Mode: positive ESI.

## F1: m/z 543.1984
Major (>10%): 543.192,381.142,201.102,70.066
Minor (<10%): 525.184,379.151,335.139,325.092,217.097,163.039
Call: Low-mass fragments fit 70.066 C4H8N+. Candidate ion formulas, none certain: C27H31N2O10+ (score 0.23, explains 89%). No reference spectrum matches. It comes off at 1.9 min.

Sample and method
Source: Indigofera tinctoria
Acquired on: Orbitrap Fusion
Setting: botanical garden, adult live plants
Data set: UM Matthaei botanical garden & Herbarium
